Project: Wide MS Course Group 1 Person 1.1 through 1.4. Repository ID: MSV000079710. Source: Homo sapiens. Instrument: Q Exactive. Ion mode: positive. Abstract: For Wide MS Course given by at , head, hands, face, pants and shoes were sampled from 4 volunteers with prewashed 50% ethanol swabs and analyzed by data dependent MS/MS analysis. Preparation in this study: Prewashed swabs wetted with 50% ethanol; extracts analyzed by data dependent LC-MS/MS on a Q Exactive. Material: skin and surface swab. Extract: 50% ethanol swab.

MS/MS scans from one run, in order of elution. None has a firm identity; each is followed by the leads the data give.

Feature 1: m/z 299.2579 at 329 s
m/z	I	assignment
95.0859	100	C7H11+
97.1016	100	C7H13+
83.0861	96	C6H11+
81.0704	80	C6H9+
109.1014	75	C8H13+ loss of C10H22O3
104.0709	67
299.2576	51	C18H35O3+ (precursor)
111.1171	47	C8H15+ loss of C10H20O3
99.0808	44	C6H11O+
123.1169	37	C9H15+ loss of C9H20O3
133.1011	34	C10H13+ loss of C8H22O3
245.2261	34	C18H29+ loss of 3 H2O
263.2368	32	C18H31O+ loss of 2 H2O
85.1017	26	C6H13+
121.1013	25	C9H13+ loss of C9H22O3
147.1167	24	C11H15+ loss of C7H20O3
135.1168	24	C10H15+ loss of C8H20O3
149.1323	21	C11H17+ loss of C7H18O3
107.0858	19	C8H11+ loss of C10H24O3
137.1324	19	C10H17+ loss of C8H18O3
173.1323	18
161.1324	18	C12H17+ loss of C6H18O3
85.0653	18	C5H9O+
163.1480	17	C12H19+ loss of C6H16O3
93.0703	17	C7H9+
175.1480	15
113.0963	15	C7H13O+ loss of C11H22O2
119.0857	15	C9H11+ loss of C9H24O3
Result: C18H35O3+; most likely C18H34O3 as [M+H]+. No structure assigned. Estimated probability 0.79.
Possible structures for C18H34O3 [M+H]+ (probability): FA 18:1+1O, CCCCCCCCC1OC1CCCCCCCC(=O)O: 31%; 10-Oxooctadecanoic acid, CCCCCCCCC(=O)CCCCCCCCC(=O)O: 5%; 12-Oxooctadecanoic acid, CCCCCCC(=O)CCCCCCCCCCC(=O)O: 4%; other: 60%

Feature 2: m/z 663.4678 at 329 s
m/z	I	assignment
663.4644	100	C33H68NaO11+ (precursor)
89.0602	5	C4H9O2+
133.0859	3	C6H13O3+
107.0858	2	C8H11+
109.1014	2	C8H13+
95.0870	2
125.0978	2
543.3867	2	C28H56NaO8+ loss of C5H12O3
227.1309	1
97.1016	1	C7H13+
83.0862	1	C6H11+
223.1360	1
81.0705	1	C6H9+
121.1013	1	C9H13+
85.1018	1	C6H13+
147.1167	1	C11H15+
145.1012	1	C11H13+
133.1028	1
163.1115	1	C11H15O+
167.1065	1	C10H15O2+
177.1143	1
159.1167	1	C12H15+
119.0858	1	C9H11+
544.3904	1
135.1167	1	C10H15+
105.0701	1	C8H9+
189.1145	1
93.0703	1	C7H9+
Result: C33H68NaO11+; most likely C33H68O11 as [M+Na]+. No structure assigned. This ion alone may not settle the call. Estimated probability 0.71.

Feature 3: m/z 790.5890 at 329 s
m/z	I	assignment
89.0602	100	C4H9O2+
133.0860	64	C6H13O3+
85.1017	24	C6H13+
177.1120	21	C8H17O4+
87.0446	15	C4H7O2+
117.0912	12	C6H13O2+
131.0704	5	C6H11O3+
134.0892	4
221.1380	4	C10H21O5+
693.4759	4
90.0635	4
790.5891	4	C39H84NO14+ (precursor)
99.1172	4
111.1171	4
97.1016	3
183.2108	3
315.2888	3
113.1327	3
Result: C39H84NO14+; most likely C39H80O14 as [M+NH4]+. No structure assigned. Estimated probability 0.84.
Possible structures for C39H80O14 [M+NH4]+ (probability): CCCCCCCCCCCCCOCCOCCOCCOCCOCCOCCOCCOCCOCCOCCOCCOCCOCCO: 45%; CC(C)CCCCCCCCCCOCCOCCOCCOCCOCCOCCOCCOCCOCCOCCOCCOCCOCCO: 5%; other: 50%

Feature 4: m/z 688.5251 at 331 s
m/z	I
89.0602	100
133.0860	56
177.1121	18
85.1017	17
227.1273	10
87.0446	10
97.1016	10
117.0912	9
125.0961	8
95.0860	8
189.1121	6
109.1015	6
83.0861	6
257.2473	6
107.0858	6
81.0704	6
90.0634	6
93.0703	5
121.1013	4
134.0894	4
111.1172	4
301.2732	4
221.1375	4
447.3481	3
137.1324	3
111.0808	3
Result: Small ions: 133.0860 C6H13O3+, 125.0961 C8H13O+, 117.0912 C6H13O2+, 109.1015 C8H13+, 107.0858 C8H11+, 97.1016 C7H13+, 95.0860 C7H11+, 89.0602 C4H9O2+, 87.0446 C4H7O2+, 85.1017 C6H13+, 83.0861 C6H11+, 81.0704 C6H9+. Possible markers: 133.0860 (polyethylene glycol unit), 89.0602 (polyethylene glycol unit).

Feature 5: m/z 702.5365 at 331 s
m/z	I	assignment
89.0602	100	C4H9O2+
133.0860	65	C6H13O3+
85.1017	24	C6H13+
177.1120	23	C8H17O4+
87.0446	11	C4H7O2+
117.0912	10	C6H13O2+
221.1382	5	C10H21O5+
90.0635	5
702.5354	4	C35H76NO12+ (precursor)
134.0893	4
99.1172	4
97.1016	4
183.2105	4
271.2630	4
685.5093	4
131.0704	3
315.2891	3
113.1327	3
Result: C35H76NO12+; most likely C35H72O12 as [M+NH4]+. No structure assigned. Class: Organooxygen compounds. Estimated probability 0.80.
Possible structures for C35H72O12 [M+NH4]+ (probability): CCCCCCCCCCCCCOCCOCCOCCOCCOCCOCCOCCOCCOCCOCCOCCO: 47%; CC(C)CCCCCCCCCCOCCOCCOCCOCCOCCOCCOCCOCCOCCOCCOCCO: 4%; other: 49%

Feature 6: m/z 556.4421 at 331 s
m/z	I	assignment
89.0602	100	C4H9O2+
133.0860	55	C6H13O3+
177.1121	19	C8H17O4+
85.1017	17	C6H13+
539.4148	8	C28H59O9+ loss of NH3
257.2472	7	C16H33O2+
117.0912	6	C6H13O2+
371.2269	5	C16H35O9+ loss of C12H27N
87.0445	5	C4H7O2+
97.1016	5	C7H13+
90.0635	5
134.0892	4
301.2734	4	C18H37O3+
221.1380	4
227.1274	3
540.4182	3
99.1172	3
Result: [M+NH4]+ of C28H58O9; a weak lead is Octaethylene glycol monododecyl ether, CCCCCCCCCCCCOCCOCCOCCOCCOCCOCCOCCOCCO or something close to it. Class: Organooxygen compounds. Estimated probability 0.58.
Possible structures for C28H58O9 [M+NH4]+ (probability): Octaethylene glycol monododecyl ether, CCCCCCCCCCCCOCCOCCOCCOCCOCCOCCOCCOCCO: 58%; other: 42%

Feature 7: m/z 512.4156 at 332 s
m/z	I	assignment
89.0602	100	C4H9O2+
133.0860	55	C6H13O3+
85.1017	18	C6H13+
177.1120	17	C8H17O4+
495.3889	12	C26H55O8+ loss of NH3
327.2008	8	C14H31O8+ loss of C12H27N
257.2470	7	C16H33O2+
117.0912	6	C6H13O2+
87.0446	5	C4H7O2+
496.3916	5
90.0634	4
97.1016	4	C7H13+
134.0893	4
301.2735	4
221.1382	3
111.1171	3
Result: Likely Dodecylheptaglycol, CCCCCCCCCCCCOCCOCCOCCOCCOCCOCCOCCO or a close isomer (C26H54O8, [M+NH4]+). Estimated probability 0.70.
Possible structures for C26H54O8 [M+NH4]+ (probability): Dodecylheptaglycol, CCCCCCCCCCCCOCCOCCOCCOCCOCCOCCOCCO: 70%; other: 30%

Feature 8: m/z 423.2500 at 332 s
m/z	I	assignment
180.9895	100	C4H6O6P+
152.9946	21	C3H6O5P+
89.0602	21	C4H9O2+
162.9790	21	C4H4O5P+
237.0520	13	C8H14O6P+ loss of C12H26O
133.0859	11	C6H13O3+
407.3362	5
181.9928	5
199.0000	5	C4H8O7P+
311.1251	4	C12H24O7P+ loss of C8H16
239.1485	4
85.1017	4
293.1143	3
134.9840	3
Result: [M+H]+ of C20H39O7P; best candidate, uncertain: dibutyl 2-dibutoxyphosphorylbutanedioate, CCCCOC(=O)CC(C(=O)OCCCC)P(=O)(OCCCC)OCCCC. Estimated probability 0.54.
Possible structures for C20H39O7P [M+H]+ (probability): dibutyl 2-dibutoxyphosphorylbutanedioate, CCCCOC(=O)CC(C(=O)OCCCC)P(=O)(OCCCC)OCCCC: 54%; other: 46%
